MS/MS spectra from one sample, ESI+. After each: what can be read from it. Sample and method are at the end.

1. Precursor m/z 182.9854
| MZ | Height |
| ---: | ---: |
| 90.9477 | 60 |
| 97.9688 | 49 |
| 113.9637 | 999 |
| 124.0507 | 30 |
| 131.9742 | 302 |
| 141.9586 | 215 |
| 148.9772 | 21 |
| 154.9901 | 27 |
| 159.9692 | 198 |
Likely inorganic or metal-containing ion. tR 4.9 min.

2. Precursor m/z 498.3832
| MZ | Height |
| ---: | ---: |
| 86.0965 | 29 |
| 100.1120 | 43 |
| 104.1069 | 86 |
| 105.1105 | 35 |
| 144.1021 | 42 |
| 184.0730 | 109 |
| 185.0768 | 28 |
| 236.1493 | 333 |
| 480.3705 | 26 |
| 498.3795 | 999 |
Fragments with one fitting formula: 144.1021 C7H14NO2+, 104.1069 C5H14NO+, 100.1120 C6H14N+, 86.0965 C5H12N+. Commonly read as 104.1069 (choline), though other structures fit. No formula scored well. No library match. tR 4.9 min.

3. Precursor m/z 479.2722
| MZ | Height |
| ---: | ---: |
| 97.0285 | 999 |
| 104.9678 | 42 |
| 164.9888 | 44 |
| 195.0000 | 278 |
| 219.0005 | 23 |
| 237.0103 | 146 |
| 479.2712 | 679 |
Fragments with one fitting formula: 97.0285 C5H5O2+. Ranked ion formulas (unconfirmed): C20H39N4O9+ (81% of fragment height). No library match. tR 5.4 min.

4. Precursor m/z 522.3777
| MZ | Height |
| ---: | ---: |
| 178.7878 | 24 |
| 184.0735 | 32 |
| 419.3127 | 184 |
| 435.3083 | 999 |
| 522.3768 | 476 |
Ion formula probably C28H53NNaO6+. This scan alone may not settle the call. tR 5.4 min.
Peaks: 419.3127 C24H44NaO4+; 435.3083 C24H44NaO5+ (C4H9NO lost); 522.3768 C28H53NNaO6+ (precursor)

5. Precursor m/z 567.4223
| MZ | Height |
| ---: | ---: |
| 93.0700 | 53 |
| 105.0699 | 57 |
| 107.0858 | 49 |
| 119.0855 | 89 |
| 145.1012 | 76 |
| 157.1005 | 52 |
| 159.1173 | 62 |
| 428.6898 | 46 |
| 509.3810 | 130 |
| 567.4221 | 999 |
Likely formula C40H54O2 ([M+H]+, ion C40H55O2+). Class: Prenol lipids. This scan alone may not settle the call. tR 6.8 min.
Peaks: 93.0700 C7H9+; 105.0699 C8H9+; 107.0858 C8H11+; 119.0855 C9H11+; 145.1012 C11H13+; 157.1005 C12H13+; 159.1173 C12H15+; 567.4221 C40H55O2+ (precursor)
Candidates for C40H54O2 [M+H]+, with the chance of each: Diatoxanthin, CC(C#CC1=C(C)CC(O)CC1(C)C)=CC=CC(C)=CC=CC=C(C)C=CC=C(C)C=CC1=C(C)CC(O)CC1(C)C, p=0.10; none of these, p=0.90

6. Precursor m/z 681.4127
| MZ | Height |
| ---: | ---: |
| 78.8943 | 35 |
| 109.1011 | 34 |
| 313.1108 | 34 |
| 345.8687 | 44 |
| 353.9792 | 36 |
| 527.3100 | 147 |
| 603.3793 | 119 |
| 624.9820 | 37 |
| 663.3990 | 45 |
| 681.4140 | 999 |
Ion formula C42H58NaO6+; adduct and structure open. This scan alone may not settle the call. tR 6.9 min.

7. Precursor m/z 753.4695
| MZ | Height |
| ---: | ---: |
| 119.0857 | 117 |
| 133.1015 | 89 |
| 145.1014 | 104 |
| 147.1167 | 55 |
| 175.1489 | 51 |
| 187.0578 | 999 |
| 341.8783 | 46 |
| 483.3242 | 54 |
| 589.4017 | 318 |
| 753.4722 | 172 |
Ion formula probably C46H66NaO7+. tR 7.0 min.
Peaks: 119.0857 C9H11+; 133.1015 C10H13+; 145.1014 C11H13+; 147.1167 C11H15+; 175.1489 C13H19+; 187.0578 C6H12NaO5+; 589.4017 C40H54NaO2+; 753.4722 C46H66NaO7+ (precursor)
Candidates for C46H66O7 [M+Na]+, with the chance of each: Myxoxanthophyll, CC(C=CC=C(C)C=CC=C(C)C=CC(OC1OC(C)C(O)C(O)C1O)C(C)(C)O)=CC=CC=C(C)C=CC=C(C)C=CC1=C(C)CC(O)CC1(C)C, p=0.15; none of these, p=0.85

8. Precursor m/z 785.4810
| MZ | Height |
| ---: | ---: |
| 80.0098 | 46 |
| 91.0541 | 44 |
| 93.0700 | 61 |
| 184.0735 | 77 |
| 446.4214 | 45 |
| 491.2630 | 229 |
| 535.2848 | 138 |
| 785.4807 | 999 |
Fragments with one fitting formula: 93.0700 C7H9+, 91.0541 C7H7+. Commonly read as 91.0541 (benzyl or tropylium), though other structures fit. No formula scored well. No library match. tR 7.0 min.

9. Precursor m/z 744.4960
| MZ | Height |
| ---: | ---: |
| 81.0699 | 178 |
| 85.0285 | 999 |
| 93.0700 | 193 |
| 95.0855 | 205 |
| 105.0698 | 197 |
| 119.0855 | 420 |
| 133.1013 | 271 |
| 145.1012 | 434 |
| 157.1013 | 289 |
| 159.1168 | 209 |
Fragments with one fitting formula: 159.1168 C12H15+, 157.1013 C12H13+, 145.1012 C11H13+, 133.1013 C10H13+, 119.0855 C9H11+, 105.0698 C8H9+, 95.0855 C7H11+, 93.0700 C7H9+, 85.0285 C4H5O2+, 81.0699 C6H9+. Ranked ion formulas (unconfirmed): C43H71NO7P+ (100% of fragment height). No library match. tR 7.6 min.

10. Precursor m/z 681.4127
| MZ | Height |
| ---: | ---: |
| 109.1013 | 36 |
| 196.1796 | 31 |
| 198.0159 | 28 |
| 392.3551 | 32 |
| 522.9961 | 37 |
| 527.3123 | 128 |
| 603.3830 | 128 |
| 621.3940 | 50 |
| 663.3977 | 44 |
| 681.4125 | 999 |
Likely Fucoxanthin, CC(=O)OC1CC(C)(C)C(=C=CC(C)=CC=CC(C)=CC=CC=C(C)C=CC=C(C)C(=O)CC23OC2(C)CC(O)CC3(C)C)C(C)(O)C1 or a close isomer (C42H58O6, [M+Na]+). Class: Prenol lipids. tR 7.7 min.
Peaks: 109.1013 C8H13+; 198.0159 C8H6O6+•; 527.3123 C33H44NaO4+; 681.4125 C42H58NaO6+ (precursor)
Candidates for C42H58O6 [M+Na]+, with the chance of each: Fucoxanthin, CC(=O)OC1CC(C)(C)C(=C=CC(C)=CC=CC(C)=CC=CC=C(C)C=CC=C(C)C(=O)CC23OC2(C)CC(O)CC3(C)C)C(C)(O)C1, p=0.42; CC(=O)OC1CC(C)(C)C2(C=CC(C)=CC=CC(C)=CC=CC=C(C)C=CC=C(C)C(=O)CC34OC3(C)CC(O)CC4(C)C)OC2(C)C1, p=0.05; CC(=O)OC1CC(C)(C)C(=CCC(C)=CC=CC(C)=CC=CC=C(C)C=CC=C(C)C(=O)CC23OC2(C)CC(O)CC32CC2)C(C)(O)C1, p=0.04; CC(=O)OC1CC(C)(C)C(=CCC(C)=CC=CC(C)=CC=CC=C(C)C=CC=C(C)C(=O)CC23OC2(C)CC(O)C2CC23C)C(C)(O)C1, p=0.04; CC(=O)OC1CC(C)(C)C(=CCC(C)=CC=CC(C)=CCCC=C(C)C=CC=C(C)C(=O)CC23OC2(C)CC(O)C2CC23C)C2(O)CC12, p=0.03; none of these, p=0.42

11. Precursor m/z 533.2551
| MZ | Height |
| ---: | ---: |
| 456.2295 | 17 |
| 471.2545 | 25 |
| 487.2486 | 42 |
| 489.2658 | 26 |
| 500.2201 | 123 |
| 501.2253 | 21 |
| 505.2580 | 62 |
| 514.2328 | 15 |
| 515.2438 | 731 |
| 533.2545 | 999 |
Likely formula C33H32N4O3 ([M+H]+, ion C33H33N4O3+). Class: Tetrapyrroles and derivatives. tR 7.7 min.
Peaks: 487.2486 C32H31N4O+ (CH2O2 lost); 500.2201 C32H28N4O2+•; 505.2580 C32H33N4O2+ (CO lost); 515.2438 C33H31N4O2+ (H2O lost); 533.2545 C33H33N4O3+ (precursor)

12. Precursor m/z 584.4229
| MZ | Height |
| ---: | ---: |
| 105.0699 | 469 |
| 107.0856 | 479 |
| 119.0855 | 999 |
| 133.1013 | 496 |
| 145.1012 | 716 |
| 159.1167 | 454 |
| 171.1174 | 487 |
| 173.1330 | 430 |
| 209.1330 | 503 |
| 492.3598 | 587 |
Fragments with one fitting formula: 173.1330 C13H17+, 171.1174 C13H15+, 159.1167 C12H15+, 145.1012 C11H13+, 133.1013 C10H13+, 119.0855 C9H11+, 107.0856 C8H11+, 105.0699 C8H9+. Ranked ion formulas (unconfirmed): C36H59NO3P+ (100% of fragment height). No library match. tR 8.1 min.

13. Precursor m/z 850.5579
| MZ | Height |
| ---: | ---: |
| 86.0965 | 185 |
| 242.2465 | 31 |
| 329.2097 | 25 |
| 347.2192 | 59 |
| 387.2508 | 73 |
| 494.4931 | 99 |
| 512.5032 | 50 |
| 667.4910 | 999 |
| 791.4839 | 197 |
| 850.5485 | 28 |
Ion formula probably C45H82NNaO10P+. tR 8.4 min.
Peaks: 86.0965 C5H12N+; 347.2192 C19H32NaO4+; 494.4931 C32H64NO2+; 512.5032 C32H66NO3+; 791.4839 C42H73NaO10P+ (C3H9N lost); 850.5485 C45H82NNaO10P+ (precursor)

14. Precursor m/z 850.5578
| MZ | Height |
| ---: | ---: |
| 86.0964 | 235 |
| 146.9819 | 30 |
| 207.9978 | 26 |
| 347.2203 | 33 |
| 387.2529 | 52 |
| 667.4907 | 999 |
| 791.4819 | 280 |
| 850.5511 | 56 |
Ion formula probably C45H82NNaO10P+. tR 8.5 min.
Peaks: 86.0964 C5H12N+; 387.2529 C24H35O4+; 791.4819 C42H73NaO10P+ (C3H9N lost); 850.5511 C45H82NNaO10P+ (precursor)

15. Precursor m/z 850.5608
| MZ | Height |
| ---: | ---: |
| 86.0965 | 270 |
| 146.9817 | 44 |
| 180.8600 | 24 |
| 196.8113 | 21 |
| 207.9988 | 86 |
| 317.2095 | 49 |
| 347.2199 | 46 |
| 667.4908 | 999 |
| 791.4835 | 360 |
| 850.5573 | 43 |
Ion formula probably C45H82NNaO10P+. tR 8.5 min.
Peaks: 86.0965 C5H12N+; 146.9817 C2H5NaO4P+; 207.9988 C3H8NNaO6P+; 317.2095 C18H30NaO3+; 347.2199 C19H32NaO4+; 791.4835 C42H73NaO10P+ (C3H9N lost); 850.5573 C45H82NNaO10P+ (precursor)

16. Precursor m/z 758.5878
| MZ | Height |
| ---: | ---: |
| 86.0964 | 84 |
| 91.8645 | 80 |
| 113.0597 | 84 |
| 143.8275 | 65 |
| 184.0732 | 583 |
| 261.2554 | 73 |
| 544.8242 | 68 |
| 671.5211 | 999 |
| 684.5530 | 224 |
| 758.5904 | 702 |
Fragments with one fitting formula: 113.0597 C6H9O2+, 86.0964 C5H12N+. No formula scored well. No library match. tR 8.7 min.

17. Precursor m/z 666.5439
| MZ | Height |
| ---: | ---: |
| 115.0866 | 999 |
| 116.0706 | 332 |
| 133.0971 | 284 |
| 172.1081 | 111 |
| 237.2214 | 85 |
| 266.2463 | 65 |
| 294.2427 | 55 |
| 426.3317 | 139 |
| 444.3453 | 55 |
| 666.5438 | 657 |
Ion formula probably C38H72N3O6+. tR 8.8 min.
Peaks: 115.0866 C5H11N2O+; 116.0706 C5H10NO2+; 133.0971 C5H13N2O2+; 172.1081 C7H14N3O2+; 237.2214 C16H29O+; 294.2427 C18H32NO2+; 426.3317 C23H44N3O4+; 666.5438 C38H72N3O6+ (precursor)

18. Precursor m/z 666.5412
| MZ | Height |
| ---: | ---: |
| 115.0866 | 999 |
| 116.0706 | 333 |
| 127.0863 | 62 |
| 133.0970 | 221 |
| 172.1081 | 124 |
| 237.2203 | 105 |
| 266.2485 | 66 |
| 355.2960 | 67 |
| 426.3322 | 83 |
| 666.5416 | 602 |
Ion formula probably C38H72N3O6+. tR 9.0 min.
Peaks: 115.0866 C5H11N2O+; 116.0706 C5H10NO2+; 127.0863 C6H11N2O+; 133.0970 C5H13N2O2+; 172.1081 C7H14N3O2+; 266.2485 C17H32NO+; 355.2960 C20H39N2O3+; 426.3322 C23H44N3O4+; 666.5416 C38H72N3O6+ (precursor)

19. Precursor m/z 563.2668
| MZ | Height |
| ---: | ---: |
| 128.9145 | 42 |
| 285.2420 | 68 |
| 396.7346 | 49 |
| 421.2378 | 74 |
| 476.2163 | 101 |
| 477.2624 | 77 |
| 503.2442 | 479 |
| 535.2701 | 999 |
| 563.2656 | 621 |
Ion formula probably C34H35N4O4+. Class: Tetrapyrroles and derivatives. tR 9.0 min.
Peaks: 503.2442 C32H31N4O2+ (C2H4O2 lost); 535.2701 C33H35N4O3+ (CO lost); 563.2656 C34H35N4O4+ (precursor)
Candidates for C34H34N4O4 [M+H]+, with the chance of each: C=CC1=C(C)c2cc3[nH]c(cc4nc(cc5[nH]c(cc1n2)c(C)c5CCC(=O)O)C(CCOC=O)=C4C)c(C)c3C=C, p=0.20; none of these, p=0.80

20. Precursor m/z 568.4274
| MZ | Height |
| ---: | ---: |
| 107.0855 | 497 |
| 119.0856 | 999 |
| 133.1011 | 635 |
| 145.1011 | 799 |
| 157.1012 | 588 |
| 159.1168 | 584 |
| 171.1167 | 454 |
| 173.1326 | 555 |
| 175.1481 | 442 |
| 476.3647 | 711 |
Fragments with one fitting formula: 173.1326 C13H17+, 171.1167 C13H15+, 159.1168 C12H15+, 157.1012 C12H13+, 145.1011 C11H13+, 133.1011 C10H13+, 119.0856 C9H11+, 107.0855 C8H11+. Ranked ion formulas (unconfirmed): C36H59NO2P+ (100% of fragment height). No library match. tR 9.0 min.

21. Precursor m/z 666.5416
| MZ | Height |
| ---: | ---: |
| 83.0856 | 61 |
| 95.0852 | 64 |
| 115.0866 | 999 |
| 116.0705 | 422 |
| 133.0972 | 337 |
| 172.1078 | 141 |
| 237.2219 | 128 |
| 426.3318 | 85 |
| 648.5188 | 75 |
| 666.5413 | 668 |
Ion formula probably C38H72N3O6+. tR 9.1 min.
Peaks: 83.0856 C6H11+; 95.0852 C7H11+; 115.0866 C5H11N2O+; 116.0705 C5H10NO2+; 133.0972 C5H13N2O2+; 172.1078 C7H14N3O2+; 237.2219 C16H29O+; 426.3318 C23H44N3O4+; 666.5413 C38H72N3O6+ (precursor)

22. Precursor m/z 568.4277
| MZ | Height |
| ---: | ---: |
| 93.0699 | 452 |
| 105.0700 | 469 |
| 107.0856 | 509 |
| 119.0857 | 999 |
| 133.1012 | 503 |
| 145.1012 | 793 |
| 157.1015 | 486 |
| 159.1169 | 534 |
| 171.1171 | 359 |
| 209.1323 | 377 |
Fragments with one fitting formula: 171.1171 C13H15+, 159.1169 C12H15+, 157.1015 C12H13+, 145.1012 C11H13+, 133.1012 C10H13+, 119.0857 C9H11+, 107.0856 C8H11+, 105.0700 C8H9+, 93.0699 C7H9+. Ranked ion formulas (unconfirmed): C36H59NO2P+ (100% of fragment height). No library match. tR 9.1 min.

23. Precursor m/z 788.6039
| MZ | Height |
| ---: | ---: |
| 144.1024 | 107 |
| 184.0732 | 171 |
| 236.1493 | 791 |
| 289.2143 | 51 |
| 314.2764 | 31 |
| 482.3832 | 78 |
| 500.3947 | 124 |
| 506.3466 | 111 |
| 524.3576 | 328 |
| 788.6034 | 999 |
Ion formula probably C44H85NO8P+. The selected precursor is its M+2 isotope peak. tR 9.2 min.

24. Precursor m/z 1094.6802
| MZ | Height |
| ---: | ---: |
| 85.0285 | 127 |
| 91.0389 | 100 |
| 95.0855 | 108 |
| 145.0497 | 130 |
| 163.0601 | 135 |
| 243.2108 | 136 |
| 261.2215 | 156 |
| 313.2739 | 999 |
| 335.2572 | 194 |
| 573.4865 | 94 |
Fragments with one fitting formula: 95.0855 C7H11+, 91.0389 C3H7O3+, 85.0285 C4H5O2+. No formula scored well. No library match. tR 9.2 min.

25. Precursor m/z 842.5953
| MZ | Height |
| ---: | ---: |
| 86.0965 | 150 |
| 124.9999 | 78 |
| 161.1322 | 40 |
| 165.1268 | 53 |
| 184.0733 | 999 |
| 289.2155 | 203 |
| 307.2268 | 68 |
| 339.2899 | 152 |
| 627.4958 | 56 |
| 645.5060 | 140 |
A weak lead: PC 38:4;O2, C46H84NO10P, [M+H]+. This scan alone may not settle the call. tR 9.2 min.
Peaks: 86.0965 C5H12N+; 124.9999 C2H6O4P+; 161.1322 C12H17+; 165.1268 C11H17O+; 184.0733 C5H15NO4P+; 289.2155 C19H29O2+; 307.2268 C19H31O3+; 339.2899 C21H39O3+; 645.5060 C40H69O6+

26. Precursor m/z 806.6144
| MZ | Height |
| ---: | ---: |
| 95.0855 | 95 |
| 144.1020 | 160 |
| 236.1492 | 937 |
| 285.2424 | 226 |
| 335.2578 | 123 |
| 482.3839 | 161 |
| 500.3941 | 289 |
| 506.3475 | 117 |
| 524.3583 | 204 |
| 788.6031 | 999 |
Mass differences fit H2O to 788.6031. Fragments with one fitting formula: 144.1020 C7H14NO2+, 95.0855 C7H11+. No formula scored well. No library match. tR 9.3 min.

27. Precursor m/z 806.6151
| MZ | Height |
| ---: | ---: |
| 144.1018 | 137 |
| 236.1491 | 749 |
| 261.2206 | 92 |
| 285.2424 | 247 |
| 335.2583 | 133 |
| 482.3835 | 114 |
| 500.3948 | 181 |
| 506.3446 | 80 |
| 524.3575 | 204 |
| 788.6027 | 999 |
Mass differences fit H2O to 788.6027. No formula scored well. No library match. tR 9.3 min.

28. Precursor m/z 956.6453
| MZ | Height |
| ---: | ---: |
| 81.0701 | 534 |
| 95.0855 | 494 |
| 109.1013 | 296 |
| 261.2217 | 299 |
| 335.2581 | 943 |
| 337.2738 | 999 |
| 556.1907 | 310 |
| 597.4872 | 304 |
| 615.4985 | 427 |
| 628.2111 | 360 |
Fragments with one fitting formula: 109.1013 C8H13+, 95.0855 C7H11+, 81.0701 C6H9+. No formula scored well. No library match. tR 9.4 min.

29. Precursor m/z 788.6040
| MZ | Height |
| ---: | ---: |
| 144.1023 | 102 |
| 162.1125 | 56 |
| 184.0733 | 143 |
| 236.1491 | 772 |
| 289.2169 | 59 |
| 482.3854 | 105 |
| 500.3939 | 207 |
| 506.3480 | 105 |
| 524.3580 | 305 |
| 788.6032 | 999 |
Fragments with one fitting formula: 162.1125 C7H16NO3+, 144.1023 C7H14NO2+. No formula scored well. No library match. tR 9.4 min.

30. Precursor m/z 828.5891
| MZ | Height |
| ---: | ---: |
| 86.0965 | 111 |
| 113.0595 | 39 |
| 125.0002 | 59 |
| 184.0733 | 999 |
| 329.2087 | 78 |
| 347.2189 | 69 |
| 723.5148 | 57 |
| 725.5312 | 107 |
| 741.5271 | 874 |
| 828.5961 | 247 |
Ion formula probably C47H84NNaO7P+. This spectrum alone may not be enough to confirm it. tR 9.4 min.
Peaks: 86.0965 C5H12N+; 347.2189 C19H32NaO4+; 828.5961 C47H84NNaO7P+ (precursor)

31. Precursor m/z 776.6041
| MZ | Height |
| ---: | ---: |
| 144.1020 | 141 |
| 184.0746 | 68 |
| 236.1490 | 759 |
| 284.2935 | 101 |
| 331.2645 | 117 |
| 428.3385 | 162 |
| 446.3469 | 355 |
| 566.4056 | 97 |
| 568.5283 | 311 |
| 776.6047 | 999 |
Fragments with one fitting formula: 144.1020 C7H14NO2+. No formula scored well. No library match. tR 9.5 min.

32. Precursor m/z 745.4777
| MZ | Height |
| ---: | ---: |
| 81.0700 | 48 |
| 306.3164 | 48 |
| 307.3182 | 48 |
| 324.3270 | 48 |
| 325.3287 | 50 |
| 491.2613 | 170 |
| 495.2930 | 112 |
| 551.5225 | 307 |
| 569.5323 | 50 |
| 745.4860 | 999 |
Fragments with one fitting formula: 81.0700 C6H9+. No formula scored well. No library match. tR 9.5 min.

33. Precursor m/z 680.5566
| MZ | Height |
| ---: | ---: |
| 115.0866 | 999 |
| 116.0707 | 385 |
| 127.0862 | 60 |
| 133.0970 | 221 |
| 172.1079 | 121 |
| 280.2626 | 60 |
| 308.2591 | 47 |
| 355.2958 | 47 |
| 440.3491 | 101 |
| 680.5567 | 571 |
Ion formula probably C39H74N3O6+. tR 9.5 min.
Peaks: 115.0866 C5H11N2O+; 116.0707 C5H10NO2+; 127.0862 C6H11N2O+; 133.0970 C5H13N2O2+; 172.1079 C7H14N3O2+; 280.2626 C18H34NO+; 308.2591 C19H34NO2+; 355.2958 C20H39N2O3+; 440.3491 C24H46N3O4+; 680.5567 C39H74N3O6+ (precursor)

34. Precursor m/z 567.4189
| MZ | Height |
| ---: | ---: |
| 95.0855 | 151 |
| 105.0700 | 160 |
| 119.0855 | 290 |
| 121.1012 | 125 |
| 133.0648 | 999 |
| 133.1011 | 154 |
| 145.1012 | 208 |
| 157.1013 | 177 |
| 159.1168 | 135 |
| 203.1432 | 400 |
Tentatively 4'-hydroxyechinenone, CC(C=CC=C(C)C=CC1=C(C)C(=O)CCC1(C)C)=CC=CC=C(C)C=CC=C(C)C=CC1=C(C)C(O)CCC1(C)C or a related isomer (C40H54O2, [M+H]+). Class: Prenol lipids. tR 9.6 min.
Peaks: 95.0855 C7H11+; 105.0700 C8H9+; 119.0855 C9H11+; 121.1012 C9H13+; 133.0648 C9H9O+; 133.1011 C10H13+; 145.1012 C11H13+; 157.1013 C12H13+; 159.1168 C12H15+; 203.1432 C14H19O+
Candidates for C40H54O2 [M+H]+, with the chance of each: 3'-Hydroxyechinenone, CC(C=CC=C(C)C=CC1=C(C)CC(O)CC1(C)C)=CC=CC=C(C)C=CC=C(C)C=CC1=C(C)C(=O)CCC1(C)C, p=0.17; 4'-hydroxyechinenone, CC(C=CC=C(C)C=CC1=C(C)C(=O)CCC1(C)C)=CC=CC=C(C)C=CC=C(C)C=CC1=C(C)C(O)CCC1(C)C, p=0.10; CC(C=CC=C(C)C=CC1=C(C)C(=O)CCC1(C)C)=CC=CC=C(C)C=CC=C(C)C=CC1=C(C)CCC(O)C1(C)C, p=0.04; none of these, p=0.69

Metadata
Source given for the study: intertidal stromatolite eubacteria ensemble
Mass spectrometer: Q Exactive
Preparation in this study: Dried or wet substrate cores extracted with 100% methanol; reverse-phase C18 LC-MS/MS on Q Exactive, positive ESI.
Setting: Lower of pool
Extract: methanol (100%)
Core depth: bottom
Time: day 1
Material: stromatolite substrate core
Method: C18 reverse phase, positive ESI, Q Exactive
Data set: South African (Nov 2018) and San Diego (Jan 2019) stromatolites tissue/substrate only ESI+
